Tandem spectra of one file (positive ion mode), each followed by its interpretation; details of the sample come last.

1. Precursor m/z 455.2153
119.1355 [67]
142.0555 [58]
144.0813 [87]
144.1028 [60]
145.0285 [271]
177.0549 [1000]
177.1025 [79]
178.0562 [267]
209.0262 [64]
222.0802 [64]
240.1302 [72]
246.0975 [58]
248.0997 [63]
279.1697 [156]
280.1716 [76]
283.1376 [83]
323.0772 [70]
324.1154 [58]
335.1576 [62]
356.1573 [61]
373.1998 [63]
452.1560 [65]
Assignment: Ion C25H31N2O6+, likely [M+H]+ of C25H30N2O6; structure open. This scan alone may not settle the call. Estimated probability 0.73. Elutes at 5.3 min.
Ranked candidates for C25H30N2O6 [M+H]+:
- COc1cc(C=CC(=O)NCCCCCNC(=O)C=Cc2ccc(O)c(OC)c2)ccc1O (in silico) 0.15
- none of these 0.85
Peaks:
- 144.0813 C10H10N+
- 145.0285 C9H5O2+
- 177.0549 C10H9O3+
- 177.1025 C10H13N2O+
- 246.0975 C10H16NO6+
- 279.1697 C15H23N2O3+
- 335.1576 C17H23N2O5+
- 373.1998 C22H29O5+ loss of C3H2N2O

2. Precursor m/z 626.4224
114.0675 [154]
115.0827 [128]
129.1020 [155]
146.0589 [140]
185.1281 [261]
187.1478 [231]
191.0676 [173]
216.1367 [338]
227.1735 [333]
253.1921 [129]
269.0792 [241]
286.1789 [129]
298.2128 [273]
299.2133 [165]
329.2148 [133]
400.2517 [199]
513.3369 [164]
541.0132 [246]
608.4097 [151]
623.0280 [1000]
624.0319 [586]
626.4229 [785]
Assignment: Mass differences fit H2O to 608.4097. Elutes at 5.4 min.

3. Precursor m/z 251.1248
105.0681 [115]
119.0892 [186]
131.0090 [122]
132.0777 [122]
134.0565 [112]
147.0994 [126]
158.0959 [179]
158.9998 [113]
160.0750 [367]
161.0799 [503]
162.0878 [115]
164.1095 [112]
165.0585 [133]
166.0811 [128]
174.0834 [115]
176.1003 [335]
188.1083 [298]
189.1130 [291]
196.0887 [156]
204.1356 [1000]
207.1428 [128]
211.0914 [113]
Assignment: Small ions: 158.0959 C11H12N+. Elutes at 5.5 min.

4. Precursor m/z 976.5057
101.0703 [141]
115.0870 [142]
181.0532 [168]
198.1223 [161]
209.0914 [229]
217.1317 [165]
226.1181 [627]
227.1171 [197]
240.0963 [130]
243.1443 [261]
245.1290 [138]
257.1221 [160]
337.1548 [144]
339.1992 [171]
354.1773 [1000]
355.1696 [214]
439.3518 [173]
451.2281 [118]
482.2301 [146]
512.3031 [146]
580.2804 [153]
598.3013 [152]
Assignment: Small ions: 115.0870 C5H11N2O+, 101.0703 C4H9N2O+. Elutes at 5.5 min.

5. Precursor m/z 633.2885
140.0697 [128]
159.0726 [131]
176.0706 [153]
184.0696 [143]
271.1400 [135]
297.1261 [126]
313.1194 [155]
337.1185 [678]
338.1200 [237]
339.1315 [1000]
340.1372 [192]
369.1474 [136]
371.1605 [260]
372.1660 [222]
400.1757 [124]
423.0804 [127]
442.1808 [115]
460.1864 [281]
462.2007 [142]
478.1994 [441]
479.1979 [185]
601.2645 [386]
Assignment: [M+H]+ of C34H40N4O8; best candidate, uncertain: C=CC1=C(C)C(Cc2[nH]c(C3c4[nH]c(CC5NC(=O)C(C)=C5CCO)c(C)c4C(=O)C3C(=O)OC)c(CCC(=O)O)c2C)NC1=O. This scan alone may not settle the call. Estimated probability 0.60. Elutes at 5.6 min.
Ranked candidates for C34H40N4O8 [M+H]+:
- C=CC1=C(C)C(Cc2[nH]c(C3c4[nH]c(CC5NC(=O)C(C)=C5CCO)c(C)c4C(=O)C3C(=O)OC)c(CCC(=O)O)c2C)NC1=O 0.60
- none of these 0.40
Peaks:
- 140.0697 C7H10NO2+
- 176.0706 C10H10NO2+
- 271.1400 C11H19N4O4+
- 297.1261 C22H17O+
- 337.1185 C19H17N2O4+
- 339.1315 C19H19N2O4+
- 369.1474 C25H21O3+
- 372.1660 C17H26NO8+
- 400.1757 C22H26NO6+
- 423.0804 C21H15N2O8+
- 442.1808 C31H24NO2+
- 462.2007 C26H28N3O5+
- 478.1994 C31H28NO4+
- 601.2645 C33H37N4O7+ loss of CH4O

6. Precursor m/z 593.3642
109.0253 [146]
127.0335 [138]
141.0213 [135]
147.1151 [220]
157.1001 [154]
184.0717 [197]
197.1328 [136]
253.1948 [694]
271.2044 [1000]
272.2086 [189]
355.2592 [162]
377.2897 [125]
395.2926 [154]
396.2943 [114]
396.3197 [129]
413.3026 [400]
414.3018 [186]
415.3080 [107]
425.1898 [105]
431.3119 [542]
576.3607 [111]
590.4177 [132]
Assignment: Ion C33H53O9+, likely [M+H]+ of C33H52O9; structure open. Likely class: Steroids and steroid derivatives. This scan alone may not settle the call. Estimated probability 0.80. Elutes at 5.6 min.
Peaks:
- 157.1001 C12H13+
- 184.0717 C9H12O4+•
- 197.1328 C15H17+
- 253.1948 C19H25+
- 271.2044 C19H27O+
- 377.2897 C20H41O6+
- 395.2926 C27H39O2+
- 413.3026 C27H41O3+
- 431.3119 C27H43O4+
- 576.3607 C33H52O8+•

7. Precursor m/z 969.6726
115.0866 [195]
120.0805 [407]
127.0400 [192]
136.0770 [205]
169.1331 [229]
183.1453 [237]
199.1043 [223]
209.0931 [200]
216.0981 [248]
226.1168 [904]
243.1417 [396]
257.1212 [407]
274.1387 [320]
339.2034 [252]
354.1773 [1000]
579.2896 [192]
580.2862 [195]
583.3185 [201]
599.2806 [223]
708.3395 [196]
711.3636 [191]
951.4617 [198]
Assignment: Small ions: 120.0805 C8H10N+, 115.0866 C5H11N2O+. Commonly read as 120.0805 (phenylalanine immonium), though other structures fit. Elutes at 5.9 min.

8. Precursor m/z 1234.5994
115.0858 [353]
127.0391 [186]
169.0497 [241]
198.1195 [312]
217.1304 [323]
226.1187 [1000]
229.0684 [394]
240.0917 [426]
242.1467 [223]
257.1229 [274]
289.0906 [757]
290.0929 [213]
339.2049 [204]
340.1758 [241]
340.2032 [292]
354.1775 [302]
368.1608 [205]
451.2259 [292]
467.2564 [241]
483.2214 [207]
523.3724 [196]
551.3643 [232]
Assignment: Ion C59H93O27+, likely [M+H]+ of C59H92O27; structure open. The selected precursor is its M+1 isotope peak. Estimated probability 0.80. Elutes at 6.1 min.

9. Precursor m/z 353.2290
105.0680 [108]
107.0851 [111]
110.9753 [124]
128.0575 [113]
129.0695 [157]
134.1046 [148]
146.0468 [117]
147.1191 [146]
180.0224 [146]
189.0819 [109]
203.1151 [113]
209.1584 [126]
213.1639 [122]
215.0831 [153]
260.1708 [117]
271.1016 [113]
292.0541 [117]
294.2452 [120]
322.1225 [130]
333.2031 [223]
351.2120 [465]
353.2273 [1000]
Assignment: Small ions: 129.0695 C10H9+, 107.0851 C8H11+. Elutes at 6.2 min.

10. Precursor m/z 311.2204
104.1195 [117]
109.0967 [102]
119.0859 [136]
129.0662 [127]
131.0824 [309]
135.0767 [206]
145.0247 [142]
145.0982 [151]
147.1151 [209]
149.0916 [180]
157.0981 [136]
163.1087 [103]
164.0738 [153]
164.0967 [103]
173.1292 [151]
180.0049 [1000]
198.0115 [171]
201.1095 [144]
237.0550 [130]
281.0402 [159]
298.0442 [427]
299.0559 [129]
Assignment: Best ion formula, uncertain: C18H31O4+. The call may need more than this one scan. Some main peaks are unassigned, so the spectrum may be mixed. Elutes at 6.2 min.

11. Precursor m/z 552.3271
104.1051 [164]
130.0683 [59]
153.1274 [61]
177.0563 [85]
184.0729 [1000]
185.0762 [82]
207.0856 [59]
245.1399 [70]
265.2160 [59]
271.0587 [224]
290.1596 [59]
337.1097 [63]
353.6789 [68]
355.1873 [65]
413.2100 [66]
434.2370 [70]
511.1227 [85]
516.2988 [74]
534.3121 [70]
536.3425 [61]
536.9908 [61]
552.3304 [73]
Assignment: Best ion formula, uncertain: C26H51NO9P+. Estimated probability 0.90. Elutes at 6.3 min.
Peaks:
- 153.1274 C10H17O+
- 184.0729 C5H15NO4P+
- 207.0856 C8H15O6+
- 265.2160 C17H29O2+
- 290.1596 C13H24NO6+
- 355.1873 C15H32O7P+
- 552.3304 C26H51NO9P+ precursor

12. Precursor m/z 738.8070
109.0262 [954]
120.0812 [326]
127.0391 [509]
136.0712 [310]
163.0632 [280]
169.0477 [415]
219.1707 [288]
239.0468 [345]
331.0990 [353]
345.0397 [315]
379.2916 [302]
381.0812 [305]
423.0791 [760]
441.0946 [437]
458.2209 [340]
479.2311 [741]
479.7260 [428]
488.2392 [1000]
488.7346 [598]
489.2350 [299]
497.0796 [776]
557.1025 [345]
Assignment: Small ions: 127.0391 C6H7O3+, 120.0812 C8H10N+. Commonly read as 120.0812 (phenylalanine immonium), though other structures fit. Elutes at 6.4 min.

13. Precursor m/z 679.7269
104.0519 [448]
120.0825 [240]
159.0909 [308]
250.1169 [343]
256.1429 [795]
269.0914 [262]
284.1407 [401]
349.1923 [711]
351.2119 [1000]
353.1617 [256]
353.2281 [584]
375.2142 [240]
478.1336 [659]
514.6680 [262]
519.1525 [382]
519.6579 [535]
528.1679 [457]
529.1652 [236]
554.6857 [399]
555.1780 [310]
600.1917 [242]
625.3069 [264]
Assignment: Small ions: 159.0909 C10H11N2+. Commonly read as 159.0909 (tryptophan immonium), though other structures fit. Elutes at 6.5 min.

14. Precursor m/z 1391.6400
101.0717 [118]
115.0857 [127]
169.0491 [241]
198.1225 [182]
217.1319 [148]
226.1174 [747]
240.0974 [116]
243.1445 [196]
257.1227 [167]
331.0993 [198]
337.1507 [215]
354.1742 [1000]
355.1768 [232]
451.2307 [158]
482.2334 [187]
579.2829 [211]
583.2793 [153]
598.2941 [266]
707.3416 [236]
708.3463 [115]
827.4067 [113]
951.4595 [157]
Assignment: Small ions: 115.0857 C5H11N2O+, 101.0717 C4H9N2O+. Elutes at 6.6 min.

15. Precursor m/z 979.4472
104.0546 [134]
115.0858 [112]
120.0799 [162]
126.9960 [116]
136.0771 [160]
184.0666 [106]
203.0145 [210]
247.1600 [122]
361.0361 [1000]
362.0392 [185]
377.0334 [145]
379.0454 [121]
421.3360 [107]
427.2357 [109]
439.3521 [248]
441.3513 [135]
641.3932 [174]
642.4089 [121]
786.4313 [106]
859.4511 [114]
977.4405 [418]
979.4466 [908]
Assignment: Small ions: 120.0799 C8H10N+, 115.0858 C5H11N2O+. Commonly read as 120.0799 (phenylalanine immonium), though other structures fit. Elutes at 6.6 min.

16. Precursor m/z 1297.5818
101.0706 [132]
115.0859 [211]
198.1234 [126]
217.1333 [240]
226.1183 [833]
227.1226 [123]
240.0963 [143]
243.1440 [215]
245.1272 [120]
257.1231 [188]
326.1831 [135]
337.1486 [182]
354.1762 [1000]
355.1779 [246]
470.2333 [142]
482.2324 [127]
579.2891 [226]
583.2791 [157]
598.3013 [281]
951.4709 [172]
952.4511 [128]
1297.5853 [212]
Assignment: Best ion formula, uncertain: C61H94NaO28+. Another ion of the same compound would help confirm this. Some main peaks are unassigned, so the spectrum may be mixed. Elutes at 6.6 min.

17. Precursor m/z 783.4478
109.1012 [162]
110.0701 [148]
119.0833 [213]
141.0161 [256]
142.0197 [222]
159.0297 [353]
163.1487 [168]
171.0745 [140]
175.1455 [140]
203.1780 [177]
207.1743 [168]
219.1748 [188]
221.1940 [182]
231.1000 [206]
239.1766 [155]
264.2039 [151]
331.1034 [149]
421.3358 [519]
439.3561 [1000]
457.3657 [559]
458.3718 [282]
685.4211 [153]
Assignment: Small ions: 163.1487 C12H19+, 109.1012 C8H13+. Elutes at 6.7 min.

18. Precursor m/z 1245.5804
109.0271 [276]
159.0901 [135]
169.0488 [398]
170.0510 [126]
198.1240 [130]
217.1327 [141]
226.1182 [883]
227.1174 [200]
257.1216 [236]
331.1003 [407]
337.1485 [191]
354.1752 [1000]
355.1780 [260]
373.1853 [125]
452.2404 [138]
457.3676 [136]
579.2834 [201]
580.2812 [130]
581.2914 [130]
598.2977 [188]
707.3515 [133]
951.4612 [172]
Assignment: Ion C60H93O27+, likely [M+H]+ of C60H92O27; structure open. Estimated probability 0.72. Elutes at 6.8 min.
Ranked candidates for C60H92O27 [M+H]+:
- Soyasaponin Ah, CC(=O)OCC1OC(OC2C(O)COC(OC3C(O)C(C)(C)CC4C5=CCC6C7(C)CCC(OC8OC(C(=O)O)C(O)C(O)C8OC8OCC(O)C(O)C8O)C(C)(CO)C7CCC6(C)C5(C)CCC43C)C2O)C(OC(C)=O)C(OC(C)=O)C1OC(C)=O 0.13
- none of these 0.87
Peaks:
- 109.0271 C6H5O2+
- 169.0488 C8H9O4+
- 226.1182 C12H18O4+•
- 257.1216 C9H21O8+
- 331.1003 C14H19O9+
- 337.1485 C14H25O9+
- 373.1853 C18H29O8+
- 452.2404 C24H36O8+•
- 457.3676 C30H49O3+

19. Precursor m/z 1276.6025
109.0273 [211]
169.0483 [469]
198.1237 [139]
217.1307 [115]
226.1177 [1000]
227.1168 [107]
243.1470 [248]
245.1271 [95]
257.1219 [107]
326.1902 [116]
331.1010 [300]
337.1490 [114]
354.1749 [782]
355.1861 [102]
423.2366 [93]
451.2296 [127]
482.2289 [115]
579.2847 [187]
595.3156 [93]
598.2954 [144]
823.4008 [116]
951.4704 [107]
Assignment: Best ion formula, uncertain: C61H95O28+. The selected precursor is its M+1 isotope peak. Elutes at 6.8 min.

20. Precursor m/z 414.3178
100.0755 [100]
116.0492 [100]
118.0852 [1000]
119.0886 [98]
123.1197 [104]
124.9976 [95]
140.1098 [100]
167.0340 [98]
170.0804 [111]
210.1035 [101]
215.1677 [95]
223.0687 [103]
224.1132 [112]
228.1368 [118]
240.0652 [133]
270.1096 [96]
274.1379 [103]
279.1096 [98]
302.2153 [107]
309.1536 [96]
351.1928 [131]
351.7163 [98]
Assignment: Small ions: 118.0852 C5H12NO2+, 116.0492 C8H6N+. Elutes at 6.8 min.

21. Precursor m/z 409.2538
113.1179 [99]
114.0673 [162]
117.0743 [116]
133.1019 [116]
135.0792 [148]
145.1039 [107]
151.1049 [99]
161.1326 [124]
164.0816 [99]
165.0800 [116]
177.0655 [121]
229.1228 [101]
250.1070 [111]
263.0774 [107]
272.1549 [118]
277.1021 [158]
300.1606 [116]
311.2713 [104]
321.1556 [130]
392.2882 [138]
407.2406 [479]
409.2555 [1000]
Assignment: Small ions: 161.1326 C12H17+. Elutes at 6.9 min.

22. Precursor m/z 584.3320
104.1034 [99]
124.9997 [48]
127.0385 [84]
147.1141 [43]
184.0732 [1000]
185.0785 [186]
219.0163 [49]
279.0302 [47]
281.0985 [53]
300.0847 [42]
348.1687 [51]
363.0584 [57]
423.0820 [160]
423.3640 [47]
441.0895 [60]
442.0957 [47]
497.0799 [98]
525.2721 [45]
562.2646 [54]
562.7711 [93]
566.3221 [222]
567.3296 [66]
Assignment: Tentatively the lipid PC 22:5 (C30H50NO8P, [M+H]+). Estimated probability 0.58. Elutes at 7.2 min.
Peaks:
- 124.9997 C2H6O4P+
- 127.0385 C6H7O3+
- 184.0732 C5H15NO4P+
- 566.3221 C30H49NO7P+ loss of H2O

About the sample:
Source given for the study: Mus musculus
Instrument: maXis
Study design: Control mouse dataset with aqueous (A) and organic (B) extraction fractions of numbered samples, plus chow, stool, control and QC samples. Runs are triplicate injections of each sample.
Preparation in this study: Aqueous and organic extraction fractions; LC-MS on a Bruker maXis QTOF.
Run details: extract: aqueous; material: chow diet
Project: Mouse dataset
Keywords: Mouse
Repository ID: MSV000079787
